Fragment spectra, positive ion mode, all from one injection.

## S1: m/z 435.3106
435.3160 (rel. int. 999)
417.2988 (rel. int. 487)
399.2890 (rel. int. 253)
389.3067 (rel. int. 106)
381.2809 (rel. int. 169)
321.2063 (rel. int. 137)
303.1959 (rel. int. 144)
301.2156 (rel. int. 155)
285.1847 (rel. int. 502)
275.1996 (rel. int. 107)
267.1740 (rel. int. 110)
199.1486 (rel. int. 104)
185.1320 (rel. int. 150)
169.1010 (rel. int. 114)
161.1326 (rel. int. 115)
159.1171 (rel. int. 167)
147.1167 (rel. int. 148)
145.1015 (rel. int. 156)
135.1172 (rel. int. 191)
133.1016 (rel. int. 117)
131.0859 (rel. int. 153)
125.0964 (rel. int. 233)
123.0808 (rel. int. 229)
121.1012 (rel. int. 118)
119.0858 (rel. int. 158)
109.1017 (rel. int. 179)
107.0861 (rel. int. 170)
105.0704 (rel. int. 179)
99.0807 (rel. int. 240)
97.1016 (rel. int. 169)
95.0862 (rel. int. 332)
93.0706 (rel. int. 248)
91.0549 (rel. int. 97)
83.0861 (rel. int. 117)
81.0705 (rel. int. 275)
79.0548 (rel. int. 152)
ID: Neutral losses: CH2O2 to 389.3067, 3 H2O to 381.2809. Fragments with one fitting formula: 161.1326 C12H17+, 159.1171 C12H15+, 145.1015 C11H13+, 131.0859 C10H11+, 125.0964 C8H13O+, 123.0808 C8H11O+, 119.0858 C9H11+, 109.1017 C8H13+, 107.0861 C8H11+, 105.0704 C8H9+, 99.0807 C6H11O+, 97.1016 C7H13+, 95.0862 C7H11+, 93.0706 C7H9+, 91.0549 C7H7+, 83.0861 C6H11+, 81.0705 C6H9+, 79.0548 C6H7+. Often a marker: 91.0549 (benzyl or tropylium); isomers are possible. It comes off at 5.9 min.

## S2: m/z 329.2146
329.2135 (rel. int. 183) "precursor"
311.2039 (rel. int. 922)
293.1920 (rel. int. 660)
277.2164 (rel. int. 536) "C18H29O2+ (loss of H4OS)"
229.1251 (rel. int. 216)
211.1153 (rel. int. 999) "C12H19OS+"
195.1382 (rel. int. 407) "C12H19O2+"
195.1203 (rel. int. 203) "C12H19S+"
193.1048 (rel. int. 351)
183.1206 (rel. int. 299) "C11H19S+"
177.1273 (rel. int. 408) "C12H17O+"
169.1047 (rel. int. 321) "C10H17S+"
159.1170 (rel. int. 280) "C12H15+"
151.0576 (rel. int. 203) "C9H11S+"
149.1326 (rel. int. 436) "C11H17+"
143.0891 (rel. int. 388) "C8H15S+"
137.0422 (rel. int. 197) "C8H9S+"
135.1170 (rel. int. 430)
133.1015 (rel. int. 248)
131.0857 (rel. int. 198) "C10H11+"
125.0421 (rel. int. 162) "C7H9S+"
121.1016 (rel. int. 270)
119.0857 (rel. int. 206) "C9H11+"
113.0424 (rel. int. 168) "C6H9S+"
111.0268 (rel. int. 714) "C6H7S+"
109.1018 (rel. int. 245) "C8H13+"
107.0860 (rel. int. 312) "C8H11+"
99.0267 (rel. int. 202) "C5H7S+"
97.0112 (rel. int. 579) "C5H5S+"
95.0861 (rel. int. 644) "C7H11+"
93.0705 (rel. int. 662) "C7H9+"
91.0547 (rel. int. 250) "C7H7+"
87.0269 (rel. int. 753) "C4H7S+"
83.0860 (rel. int. 287) "C6H11+"
81.0706 (rel. int. 873) "C6H9+"
79.0549 (rel. int. 246) "C6H7+"
ID: Ion formula probably C18H33O3S+. It comes off at 5.9 min.

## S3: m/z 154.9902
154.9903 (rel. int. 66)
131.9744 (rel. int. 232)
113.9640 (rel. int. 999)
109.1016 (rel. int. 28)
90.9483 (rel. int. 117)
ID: Reads as inorganic or metal-containing ion. It comes off at 5.9 min.

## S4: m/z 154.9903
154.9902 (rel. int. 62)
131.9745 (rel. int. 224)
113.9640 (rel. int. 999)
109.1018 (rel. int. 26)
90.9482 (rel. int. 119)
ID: Reads as inorganic or metal-containing ion. It comes off at 6.0 min.

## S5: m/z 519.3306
519.3322 (rel. int. 999) "precursor"
514.6827 (rel. int. 37)
503.4269 (rel. int. 35)
501.3241 (rel. int. 179) "C30H45O6+ (loss of H2O)"
483.3128 (rel. int. 38) "C30H43O5+ (loss of 2 H2O)"
465.3038 (rel. int. 57)
451.1362 (rel. int. 36)
403.2452 (rel. int. 48)
385.2386 (rel. int. 61) "C24H33O4+"
377.2719 (rel. int. 39)
367.2267 (rel. int. 64)
359.2586 (rel. int. 146) "C23H35O3+"
341.2455 (rel. int. 58)
325.8858 (rel. int. 38)
301.1796 (rel. int. 35)
299.0636 (rel. int. 61)
270.7984 (rel. int. 35)
259.1698 (rel. int. 47) "C17H23O2+"
245.1545 (rel. int. 44) "C16H21O2+"
239.1781 (rel. int. 61)
219.1398 (rel. int. 38)
213.1660 (rel. int. 38)
177.1272 (rel. int. 40) "C12H17O+"
159.1175 (rel. int. 36) "C12H15+"
145.1017 (rel. int. 48) "C11H13+"
143.0707 (rel. int. 60) "C7H11O3+"
131.0859 (rel. int. 38) "C10H11+"
125.0604 (rel. int. 48) "C7H9O2+"
121.1015 (rel. int. 60)
109.1017 (rel. int. 38) "C8H13+"
107.0863 (rel. int. 59) "C8H11+"
99.0812 (rel. int. 57) "C6H11O+"
97.0659 (rel. int. 46) "C6H9O+"
95.0866 (rel. int. 87) "C7H11+"
81.0704 (rel. int. 75) "C6H9+"
79.0551 (rel. int. 43) "C6H7+"
ID: Ion formula probably C30H47O7+. A better scan would help confirm this. It comes off at 6.1 min.

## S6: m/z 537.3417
537.3416 (rel. int. 999) "precursor"
519.3330 (rel. int. 181) "C30H47O7+ (loss of H2O)"
501.3218 (rel. int. 180) "C30H45O6+ (loss of 2 H2O)"
483.3103 (rel. int. 127)
403.2475 (rel. int. 78)
359.2538 (rel. int. 59)
349.2340 (rel. int. 131)
335.2206 (rel. int. 143)
277.2173 (rel. int. 82) "C18H29O2+"
225.1106 (rel. int. 99)
197.1322 (rel. int. 65) "C15H17+"
185.1331 (rel. int. 55) "C14H17+"
173.1324 (rel. int. 62) "C13H17+"
163.1118 (rel. int. 74) "C11H15O+"
161.1334 (rel. int. 56) "C12H17+"
155.1076 (rel. int. 63) "C9H15O2+"
151.1117 (rel. int. 54) "C10H15O+"
149.0961 (rel. int. 66) "C10H13O+"
147.1172 (rel. int. 68)
145.1014 (rel. int. 75) "C11H13+"
143.0707 (rel. int. 72) "C7H11O3+"
131.0856 (rel. int. 100) "C10H11+"
125.0964 (rel. int. 115) "C8H13O+"
121.1014 (rel. int. 70)
119.0860 (rel. int. 61) "C9H11+"
117.0702 (rel. int. 85) "C9H9+"
109.1016 (rel. int. 108) "C8H13+"
107.0859 (rel. int. 98) "C8H11+"
99.0808 (rel. int. 94) "C6H11O+"
97.1018 (rel. int. 90) "C7H13+"
97.0651 (rel. int. 64) "C6H9O+"
95.0860 (rel. int. 149) "C7H11+"
93.0703 (rel. int. 110) "C7H9+"
83.0863 (rel. int. 66) "C6H11+"
81.0705 (rel. int. 161) "C6H9+"
79.0548 (rel. int. 99) "C6H7+"
ID: Ion formula probably C30H49O8+. This ion alone may not settle the call. It comes off at 6.1 min.

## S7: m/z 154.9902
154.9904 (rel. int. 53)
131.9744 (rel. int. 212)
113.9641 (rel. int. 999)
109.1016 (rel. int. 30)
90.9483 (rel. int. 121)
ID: Reads as iron adduct ion (FeC4H7N2O+). It comes off at 6.2 min.

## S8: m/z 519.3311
519.3303 (rel. int. 999) "precursor"
501.3177 (rel. int. 224)
483.3097 (rel. int. 102)
465.3040 (rel. int. 65)
447.2895 (rel. int. 63) "C30H39O3+ (loss of H8O4)"
403.2478 (rel. int. 81)
367.2298 (rel. int. 97)
359.2576 (rel. int. 132)
357.2419 (rel. int. 78)
339.2316 (rel. int. 109)
299.0644 (rel. int. 67)
287.1653 (rel. int. 56) "C18H23O3+"
279.1579 (rel. int. 63)
259.1697 (rel. int. 63) "C17H23O2+"
229.1595 (rel. int. 69) "C16H21O+"
201.1267 (rel. int. 53)
199.1468 (rel. int. 52)
157.1019 (rel. int. 74) "C12H13+"
153.0909 (rel. int. 55) "C9H13O2+"
149.0115 (rel. int. 49)
147.0804 (rel. int. 56) "C10H11O+"
143.0709 (rel. int. 101) "C7H11O3+"
135.1178 (rel. int. 55)
131.0859 (rel. int. 64) "C10H11+"
125.0964 (rel. int. 92) "C8H13O+"
119.0860 (rel. int. 65) "C9H11+"
109.1016 (rel. int. 83) "C8H13+"
105.0705 (rel. int. 81) "C8H9+"
103.9866 (rel. int. 47)
99.0809 (rel. int. 84) "C6H11O+"
97.1022 (rel. int. 48) "C7H13+"
95.0861 (rel. int. 116) "C7H11+"
93.0703 (rel. int. 98) "C7H9+"
91.0546 (rel. int. 45) "C7H7+"
85.1114 (rel. int. 45)
81.0706 (rel. int. 200) "C6H9+"
ID: Ion formula probably C30H47O7+. It comes off at 6.2 min.

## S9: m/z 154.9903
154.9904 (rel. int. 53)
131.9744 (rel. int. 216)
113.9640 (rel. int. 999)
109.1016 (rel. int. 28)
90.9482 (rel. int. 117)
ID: Reads as iron adduct ion (FeC4H7N2O+). It comes off at 6.3 min.

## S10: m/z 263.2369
263.2367 (rel. int. 999) "precursor"
245.2262 (rel. int. 500)
229.9023 (rel. int. 35)
220.1901 (rel. int. 37)
217.0758 (rel. int. 60)
203.1808 (rel. int. 36) "C15H23+ (loss of C3H8O)"
199.0643 (rel. int. 95)
189.1648 (rel. int. 37) "C14H21+ (loss of C4H10O)"
179.1784 (rel. int. 43)
175.1479 (rel. int. 76) "C13H19+ (loss of C5H12O)"
165.1652 (rel. int. 71) "C12H21+ (loss of C6H10O)"
163.1483 (rel. int. 92) "C12H19+"
161.1330 (rel. int. 122) "C12H17+"
151.1481 (rel. int. 40) "C11H19+"
149.1324 (rel. int. 177) "C11H17+"
147.1173 (rel. int. 138)
137.1327 (rel. int. 59) "C10H17+"
135.1169 (rel. int. 165)
133.1016 (rel. int. 187)
127.0541 (rel. int. 36)
123.1172 (rel. int. 193) "C9H15+"
121.1014 (rel. int. 178)
119.0860 (rel. int. 130) "C9H11+"
115.8639 (rel. int. 31)
109.1016 (rel. int. 307) "C8H13+"
108.0749 (rel. int. 40)
107.0865 (rel. int. 127) "C8H11+"
105.0705 (rel. int. 99) "C8H9+"
97.1019 (rel. int. 62) "C7H13+"
97.0653 (rel. int. 51) "C6H9O+"
95.0859 (rel. int. 355) "C7H11+"
93.0707 (rel. int. 129) "C7H9+"
91.0549 (rel. int. 57) "C7H7+"
83.0862 (rel. int. 65) "C6H11+"
81.0705 (rel. int. 307) "C6H9+"
79.0551 (rel. int. 84) "C6H7+"
ID: The ion is C18H31O+. Likely class: Fatty Acyls. It comes off at 6.3 min.

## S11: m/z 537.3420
537.3416 (rel. int. 999) "precursor"
519.3315 (rel. int. 115)
393.2638 (rel. int. 227) "C23H37O5+"
375.2521 (rel. int. 144)
349.2362 (rel. int. 154)
343.2286 (rel. int. 173) "C22H31O3+"
335.2194 (rel. int. 60)
325.2156 (rel. int. 58)
285.1837 (rel. int. 33)
277.2169 (rel. int. 39) "C18H29O2+"
211.0950 (rel. int. 47)
201.1270 (rel. int. 37)
179.1439 (rel. int. 38) "C12H19O+"
161.1326 (rel. int. 30) "C12H17+"
147.1172 (rel. int. 37)
145.1014 (rel. int. 39) "C11H13+"
139.9775 (rel. int. 29)
135.0803 (rel. int. 43) "C9H11O+"
133.1015 (rel. int. 61)
131.0851 (rel. int. 35) "C10H11+"
125.0963 (rel. int. 75) "C8H13O+"
123.1175 (rel. int. 32) "C9H15+"
109.1017 (rel. int. 65) "C8H13+"
107.0859 (rel. int. 53) "C8H11+"
105.0705 (rel. int. 65) "C8H9+"
99.0812 (rel. int. 73) "C6H11O+"
97.1018 (rel. int. 74) "C7H13+"
95.0861 (rel. int. 89) "C7H11+"
93.0704 (rel. int. 39) "C7H9+"
91.0544 (rel. int. 41) "C7H7+"
83.0860 (rel. int. 30) "C6H11+"
81.0706 (rel. int. 81) "C6H9+"
79.0549 (rel. int. 59) "C6H7+"
75.9342 (rel. int. 28)
ID: Ion formula probably C30H49O8+. This ion alone may not settle the call. It comes off at 6.4 min.

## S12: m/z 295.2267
295.2268 (rel. int. 87) "precursor"
277.2164 (rel. int. 999) "C18H29O2+ (loss of H2O)"
259.2064 (rel. int. 85) "C18H27O+ (loss of 2 H2O)"
249.2214 (rel. int. 55) "C17H29O+ (loss of CH2O2)"
241.1950 (rel. int. 97) "C18H25+ (loss of 3 H2O)"
231.2112 (rel. int. 78) "C17H27+ (loss of CH2O2 + H2O)"
185.1328 (rel. int. 67)
179.1435 (rel. int. 69) "C12H19O+"
175.1483 (rel. int. 77) "C13H19+"
171.1171 (rel. int. 58)
165.1276 (rel. int. 54) "C11H17O+"
163.1483 (rel. int. 81) "C12H19+"
161.1326 (rel. int. 215) "C12H17+"
151.1120 (rel. int. 320) "C10H15O+"
149.1326 (rel. int. 116) "C11H17+"
147.1169 (rel. int. 146)
135.1169 (rel. int. 144)
133.1014 (rel. int. 185)
125.0964 (rel. int. 124) "C8H13O+"
123.1170 (rel. int. 62) "C9H15+"
121.1015 (rel. int. 111)
119.0860 (rel. int. 90) "C9H11+"
109.1016 (rel. int. 125) "C8H13+"
107.0860 (rel. int. 218) "C8H11+"
105.0704 (rel. int. 150) "C8H9+"
99.0809 (rel. int. 63) "C6H11O+"
97.1017 (rel. int. 110) "C7H13+"
95.0861 (rel. int. 169) "C7H11+"
95.0497 (rel. int. 208) "C6H7O+"
93.0705 (rel. int. 299) "C7H9+"
91.0548 (rel. int. 101) "C7H7+"
83.0861 (rel. int. 101) "C6H11+"
83.0498 (rel. int. 63) "C5H7O+"
81.0705 (rel. int. 250) "C6H9+"
81.0342 (rel. int. 101) "C5H5O+"
79.0549 (rel. int. 164) "C6H7+"
ID: Likely formula C18H30O3 ([M+H]+, ion C18H31O3+). Likely class: Fatty Acyls. It comes off at 6.5 min.

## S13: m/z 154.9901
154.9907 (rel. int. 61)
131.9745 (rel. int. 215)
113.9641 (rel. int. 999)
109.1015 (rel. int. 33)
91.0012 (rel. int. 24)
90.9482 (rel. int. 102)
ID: Reads as inorganic or metal-containing ion. It comes off at 6.5 min.

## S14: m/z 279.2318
279.2320 (rel. int. 758) "precursor"
261.2218 (rel. int. 149) "C18H29O+ (loss of H2O)"
243.2110 (rel. int. 78) "C18H27+ (loss of 2 H2O)"
233.2268 (rel. int. 40) "C17H29+ (loss of CH2O2)"
219.0566 (rel. int. 49)
187.1483 (rel. int. 47)
173.1326 (rel. int. 75)
169.1226 (rel. int. 483) "C10H17O2+"
165.1278 (rel. int. 76) "C11H17O+"
163.1481 (rel. int. 59) "C12H19+"
163.1120 (rel. int. 56) "C11H15O+"
161.1331 (rel. int. 44) "C12H17+"
153.1277 (rel. int. 40)
149.1326 (rel. int. 69) "C11H17+"
149.0235 (rel. int. 999)
147.1169 (rel. int. 153)
145.1013 (rel. int. 48) "C11H13+"
137.1328 (rel. int. 84) "C10H17+"
135.1170 (rel. int. 143)
133.1013 (rel. int. 77)
131.0857 (rel. int. 58) "C10H11+"
127.1120 (rel. int. 89) "C8H15O+"
123.1171 (rel. int. 275) "C9H15+"
121.1015 (rel. int. 126)
119.0858 (rel. int. 75) "C9H11+"
109.1016 (rel. int. 549) "C8H13+"
107.0860 (rel. int. 140) "C8H11+"
105.0704 (rel. int. 43) "C8H9+"
99.0809 (rel. int. 80) "C6H11O+"
97.1017 (rel. int. 49) "C7H13+"
95.0861 (rel. int. 656) "C7H11+"
93.0705 (rel. int. 125) "C7H9+"
91.0549 (rel. int. 50) "C7H7+"
83.0864 (rel. int. 69) "C6H11+"
81.0705 (rel. int. 695) "C6H9+"
79.0550 (rel. int. 73) "C6H7+"
ID: The ion is C18H31O2+. Likely class: Fatty Acyls. It comes off at 6.6 min.

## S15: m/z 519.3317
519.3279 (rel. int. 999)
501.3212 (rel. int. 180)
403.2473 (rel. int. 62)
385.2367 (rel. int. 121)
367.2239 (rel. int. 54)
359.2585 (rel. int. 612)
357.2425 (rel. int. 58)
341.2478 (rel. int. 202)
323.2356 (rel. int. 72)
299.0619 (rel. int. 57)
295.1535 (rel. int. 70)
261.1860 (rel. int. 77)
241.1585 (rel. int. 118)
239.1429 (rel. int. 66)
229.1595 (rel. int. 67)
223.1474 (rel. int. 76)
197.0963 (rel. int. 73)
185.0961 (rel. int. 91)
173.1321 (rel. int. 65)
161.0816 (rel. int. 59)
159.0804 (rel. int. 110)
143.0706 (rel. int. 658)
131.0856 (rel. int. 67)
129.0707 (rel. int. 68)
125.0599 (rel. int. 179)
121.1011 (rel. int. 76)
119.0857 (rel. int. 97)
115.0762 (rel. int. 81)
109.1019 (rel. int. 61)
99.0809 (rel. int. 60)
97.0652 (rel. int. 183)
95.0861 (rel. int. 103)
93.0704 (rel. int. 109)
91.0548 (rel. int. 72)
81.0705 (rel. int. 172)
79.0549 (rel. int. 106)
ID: Fragments with one fitting formula: 161.0816 C7H13O4+, 143.0706 C7H11O3+, 131.0856 C10H11+, 129.0707 C10H9+, 125.0599 C7H9O2+, 119.0857 C9H11+, 115.0762 C6H11O2+, 109.1019 C8H13+, 99.0809 C6H11O+, 97.0652 C6H9O+, 95.0861 C7H11+, 93.0704 C7H9+, 91.0548 C7H7+, 81.0705 C6H9+, 79.0549 C6H7+. It comes off at 6.6 min.

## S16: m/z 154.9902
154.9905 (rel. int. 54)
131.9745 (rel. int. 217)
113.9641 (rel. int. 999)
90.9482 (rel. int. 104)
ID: Reads as iron adduct ion (FeC4H7N2O+). It comes off at 6.7 min.

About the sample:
Organism or sample type: Mus musculus
Acquired on: Q Exactive
Time: day 68
Health: healthy
Treatment: iron-supplemented diet (0.6% Fe)
Extract: methanol-water (4:1)
Method: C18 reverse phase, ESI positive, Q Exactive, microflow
Material: feces
Project: 09182020 Mouse diet study microflow
Tags: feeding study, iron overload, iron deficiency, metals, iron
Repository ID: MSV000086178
